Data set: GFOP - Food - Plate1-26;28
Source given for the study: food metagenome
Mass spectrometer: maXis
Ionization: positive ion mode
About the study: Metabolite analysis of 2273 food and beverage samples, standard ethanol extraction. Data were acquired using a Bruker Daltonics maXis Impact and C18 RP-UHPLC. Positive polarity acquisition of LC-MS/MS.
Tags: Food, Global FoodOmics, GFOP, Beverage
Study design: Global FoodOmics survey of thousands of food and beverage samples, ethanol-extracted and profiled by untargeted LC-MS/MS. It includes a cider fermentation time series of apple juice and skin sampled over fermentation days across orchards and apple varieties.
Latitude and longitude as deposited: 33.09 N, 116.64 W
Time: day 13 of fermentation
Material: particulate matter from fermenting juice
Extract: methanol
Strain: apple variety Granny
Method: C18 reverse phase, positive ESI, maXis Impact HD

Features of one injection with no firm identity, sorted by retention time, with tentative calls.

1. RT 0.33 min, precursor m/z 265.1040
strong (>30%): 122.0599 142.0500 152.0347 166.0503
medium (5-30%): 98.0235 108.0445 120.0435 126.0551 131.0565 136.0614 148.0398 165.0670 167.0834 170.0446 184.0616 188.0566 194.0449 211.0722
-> Ion C9H17N2O7+, likely [M+H]+ of C9H16N2O7; structure open. (p = 0.89).
Peak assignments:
98.0235: C4H4NO2+
108.0445: C6H6NO+
120.0435: C7H6NO+
122.0599: C7H8NO+
126.0551: C6H8NO2+
142.0500: C6H8NO3+
148.0398: C8H6NO2+
152.0347: C7H6NO3+
166.0503: C8H8NO3+ (loss of CH9NO4)
170.0446: C7H8NO4+ (loss of C2H9NO3)
194.0449: C9H8NO4+ (loss of H9NO3)

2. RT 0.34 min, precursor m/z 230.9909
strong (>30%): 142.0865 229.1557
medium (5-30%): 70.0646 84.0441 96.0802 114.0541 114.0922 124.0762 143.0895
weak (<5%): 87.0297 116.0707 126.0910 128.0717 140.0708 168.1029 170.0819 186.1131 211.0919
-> Not annotated.

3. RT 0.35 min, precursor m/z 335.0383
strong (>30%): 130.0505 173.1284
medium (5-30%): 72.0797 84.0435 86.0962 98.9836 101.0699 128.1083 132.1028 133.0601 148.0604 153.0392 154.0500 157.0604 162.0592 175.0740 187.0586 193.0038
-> Small ions: 157.0604 C6H9N2O3+, 154.0500 C7H8NO3+, 148.0604 C5H10NO4+, 86.0962 C5H12N+.

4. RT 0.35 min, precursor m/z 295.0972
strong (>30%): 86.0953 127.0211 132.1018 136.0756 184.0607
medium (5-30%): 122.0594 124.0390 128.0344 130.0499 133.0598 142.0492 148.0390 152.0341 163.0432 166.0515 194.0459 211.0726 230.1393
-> Small ions: 136.0756 C8H10NO+, 132.1018 C6H14NO2+, 130.0499 C5H8NO3+, 128.0344 C5H6NO3+, 124.0390 C6H6NO2+.

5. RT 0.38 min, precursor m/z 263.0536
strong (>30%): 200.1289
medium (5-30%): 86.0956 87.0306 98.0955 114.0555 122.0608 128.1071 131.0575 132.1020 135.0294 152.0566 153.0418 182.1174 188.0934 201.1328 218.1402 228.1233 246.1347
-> No annotation.

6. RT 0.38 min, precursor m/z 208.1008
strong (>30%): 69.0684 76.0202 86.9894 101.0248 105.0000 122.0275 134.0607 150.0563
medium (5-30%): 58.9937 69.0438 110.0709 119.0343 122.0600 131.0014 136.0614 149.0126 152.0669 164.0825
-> The ion is C8H18NO3S+. A better scan would help confirm this.

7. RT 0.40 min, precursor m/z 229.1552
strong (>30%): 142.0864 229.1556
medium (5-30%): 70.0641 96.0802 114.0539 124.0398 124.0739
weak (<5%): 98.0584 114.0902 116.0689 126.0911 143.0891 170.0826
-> Tentatively Tmap, CC(C(=O)N1CCCC1C(=O)[O-])[N+](C)(C)C (C11H21N2O3, [M]+). A better scan would help confirm this. (p = 0.65).
Peak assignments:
70.0641: C4H8N+
96.0802: C6H10N+
114.0539: C5H8NO2+
114.0902: C6H12NO+
124.0398: C6H6NO2+
142.0864: C7H12NO2+ (loss of C4H9NO)
229.1556: C11H21N2O3+ precursor
Chance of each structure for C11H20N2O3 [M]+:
Tmap, CC(C(=O)N1CCCC1C(=O)[O-])[N+](C)(C)C: 65%
none of these: 35%

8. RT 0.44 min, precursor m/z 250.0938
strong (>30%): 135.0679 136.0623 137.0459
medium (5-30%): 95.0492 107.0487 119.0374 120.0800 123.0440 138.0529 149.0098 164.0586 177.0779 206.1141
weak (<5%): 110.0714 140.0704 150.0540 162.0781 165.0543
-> Tentative composition C10H12N5O3+. (p = 0.70).
Peak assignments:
95.0492: C6H7O+
107.0487: C7H7O+
110.0714: C5H8N3+
120.0800: C8H10N+
123.0440: C7H7O2+
135.0679: C8H9NO+•
136.0623: C5H6N5+
137.0459: C5H5N4O+
Chance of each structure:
5-oxo-5-(7H-purin-6-ylamino)pentanoic acid, O=C(O)CCCC(=O)Nc1ncnc2nc[nH]c12 as [M+H]+: 28%
Adenosine, Nc1ncnc2c1ncn2C1OC(CO)C(O)C1O as [M+H-H2O]+: 11%
none of these: 61%

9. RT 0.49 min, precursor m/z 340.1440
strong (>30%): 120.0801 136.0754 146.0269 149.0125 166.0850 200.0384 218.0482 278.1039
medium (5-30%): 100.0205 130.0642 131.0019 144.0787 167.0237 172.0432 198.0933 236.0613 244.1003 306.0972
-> Small ions: 136.0754 C8H10NO+, 120.0801 C8H10N+.

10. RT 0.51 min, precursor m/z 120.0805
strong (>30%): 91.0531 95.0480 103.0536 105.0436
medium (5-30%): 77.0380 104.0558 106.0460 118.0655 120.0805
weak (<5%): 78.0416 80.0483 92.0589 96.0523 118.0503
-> Precursor loses NH3 to 103.0536. Small ions: 118.0655 C8H8N+, 103.0536 C8H7+, 77.0380 C6H5+.

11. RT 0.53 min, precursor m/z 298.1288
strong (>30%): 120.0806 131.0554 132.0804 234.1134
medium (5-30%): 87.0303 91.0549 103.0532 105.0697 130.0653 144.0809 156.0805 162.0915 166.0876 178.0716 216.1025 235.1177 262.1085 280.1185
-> Ion C14H20NO6+, likely [M+H]+ of C14H19NO6; structure open. (p = 0.98).
Peak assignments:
91.0549: C7H7+
103.0532: C8H7+
105.0697: C8H9+
120.0806: C8H10N+
130.0653: C9H8N+
132.0804: C9H10N+
144.0809: C10H10N+
156.0805: C11H10N+
162.0915: C10H12NO+
178.0716: C6H12NO5+
216.1025: C13H14NO2+ (loss of CH6O4)
280.1185: C14H18NO5+ (loss of H2O)
Chance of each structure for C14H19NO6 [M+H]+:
O=C(O)C(Cc1ccccc1)NCC1(O)OCC(O)C1O: 28%
O=CC(NC(Cc1ccccc1)C(=O)O)C(O)C(O)CO (in silico): 5%
O=C(O)C(Cc1ccccc1)N=CC(O)C(O)C(O)CO (in silico): 3%
none of these: 64%

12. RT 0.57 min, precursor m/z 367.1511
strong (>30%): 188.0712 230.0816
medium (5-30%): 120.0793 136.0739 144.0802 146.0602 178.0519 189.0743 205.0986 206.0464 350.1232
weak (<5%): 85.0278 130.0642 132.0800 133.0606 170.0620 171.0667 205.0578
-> [M+H]+ of C17H22N2O7; a weak lead is 1-beta-D-Glucopyranosyl-L-tryptophan, NC(Cc1cn(C2OC(CO)C(O)C(O)C2O)c2ccccc12)C(=O)O or something close to it. (p = 0.59).
Peak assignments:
130.0642: C9H8N+
132.0800: C9H10N+
144.0802: C10H10N+
146.0602: C9H8NO+
188.0712: C11H10NO2+
230.0816: C13H12NO3+
350.1232: C17H20NO7+ (loss of NH3)
Chance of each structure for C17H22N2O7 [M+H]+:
Tryptophan 2-C-mannoside, NC(Cc1c(C2OC(CO)C(O)C(O)C2O)[nH]c2ccccc12)C(=O)O: 29%
1-beta-D-Glucopyranosyl-L-tryptophan, NC(Cc1cn(C2OC(CO)C(O)C(O)C2O)c2ccccc12)C(=O)O: 9%
NC(Cc1c[nH]c2ccccc12)C(=O)OC1C(O)OC(CO)C(O)C1O: 4%
none of these: 58%

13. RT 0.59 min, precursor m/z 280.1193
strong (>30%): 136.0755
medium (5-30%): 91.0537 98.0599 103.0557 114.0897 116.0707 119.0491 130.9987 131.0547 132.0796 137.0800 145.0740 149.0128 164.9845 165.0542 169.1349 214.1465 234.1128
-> Tentative composition C14H18NO5+. A better scan would help confirm this. (p = 0.83).
Peak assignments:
91.0537: C7H7+
98.0599: C5H8NO+
116.0707: C5H10NO2+
119.0491: C8H7O+
132.0796: C9H10N+
136.0755: C8H10NO+
165.0542: C9H9O3+
234.1128: C13H16NO3+ (loss of CH2O2)

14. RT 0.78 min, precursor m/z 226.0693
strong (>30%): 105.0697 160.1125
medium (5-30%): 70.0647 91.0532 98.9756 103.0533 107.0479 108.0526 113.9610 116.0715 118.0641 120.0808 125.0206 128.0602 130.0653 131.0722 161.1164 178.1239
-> Small ions: 120.0808 C8H10N+, 70.0647 C4H8N+.

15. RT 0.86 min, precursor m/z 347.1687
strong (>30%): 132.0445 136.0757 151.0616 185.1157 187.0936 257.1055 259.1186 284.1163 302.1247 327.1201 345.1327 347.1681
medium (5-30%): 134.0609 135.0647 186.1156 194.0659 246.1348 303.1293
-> Precursor loses C6H10O5 to 185.1157. Small ions: 136.0757 C8H10NO+.
